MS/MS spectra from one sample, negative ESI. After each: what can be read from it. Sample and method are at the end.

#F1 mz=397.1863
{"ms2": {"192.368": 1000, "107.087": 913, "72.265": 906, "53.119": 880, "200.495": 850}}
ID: Best ion formula, uncertain: C20H29O8-. Another ion of the same compound would help confirm this. The spectrum may be mixed. Observed at 478 s. CE 30.

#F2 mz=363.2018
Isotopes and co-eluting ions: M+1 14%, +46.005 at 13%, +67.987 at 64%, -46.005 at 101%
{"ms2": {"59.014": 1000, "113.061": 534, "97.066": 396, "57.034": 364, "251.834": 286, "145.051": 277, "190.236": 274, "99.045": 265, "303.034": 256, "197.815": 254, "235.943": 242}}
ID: Best ion formula, uncertain: C17H31O8-. Observed at 479 s. CE 30.
Annotated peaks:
145.051: C6H9O4-
113.061: C6H9O2-
99.045: C5H7O2-
97.066: C6H9O-
59.014: C2H3O2-
57.034: C3H5O-

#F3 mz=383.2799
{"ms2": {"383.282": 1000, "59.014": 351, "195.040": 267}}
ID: Best ion formula, uncertain: C22H39O5-. A better scan would help confirm this. The spectrum may be mixed. Observed at 479 s. CE 30.
Annotated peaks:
383.282: C22H39O5- precursor
59.014: C2H3O2-

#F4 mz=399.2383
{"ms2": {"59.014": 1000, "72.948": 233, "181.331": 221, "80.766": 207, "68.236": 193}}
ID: Composition C21H35O7-; not identified further. A better scan would help confirm this. The spectrum may be mixed. Observed at 479 s. CE 30.
Annotated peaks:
59.014: C2H3O2-

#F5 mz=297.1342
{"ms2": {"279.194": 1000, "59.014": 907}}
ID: Best ion formula, uncertain: C15H21O6-. A better scan would help confirm this. The spectrum may be mixed. Observed at 479 s. CE 30.

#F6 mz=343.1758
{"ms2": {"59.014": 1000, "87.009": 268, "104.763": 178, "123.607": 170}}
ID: Composition C17H27O7-; not identified further. The spectrum may be mixed. Observed at 479 s. CE 30.
Annotated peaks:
87.009: C3H3O3-
59.014: C2H3O2-

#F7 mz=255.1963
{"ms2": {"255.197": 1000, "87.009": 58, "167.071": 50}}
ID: Best ion formula, uncertain: C15H27O3-. A better scan would help confirm this. The spectrum may be mixed. Observed at 480 s. CE 30.
Annotated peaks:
255.197: C15H27O3- precursor
87.009: C3H3O3-

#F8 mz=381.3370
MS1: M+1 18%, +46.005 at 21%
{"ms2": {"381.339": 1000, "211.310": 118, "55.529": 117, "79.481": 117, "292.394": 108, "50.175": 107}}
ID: Composition C24H45O3-; not identified further. A better scan would help confirm this. Observed at 479 s. CE 30.

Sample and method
Sample origin: Caenorhabditis elegans
Acquired on: Thermo Orbitrap ID-X Tribrid
Sample: material: whole worms (day 1 adults); medium: NGM plates with OP50, 51 mM NaCl; method: negative mode lipidomics, C18; genotype: osm-8(dr170) ptr-23(dr180) double mutant; time: day 1 adult; sample source: C.Elegans tissue
Title: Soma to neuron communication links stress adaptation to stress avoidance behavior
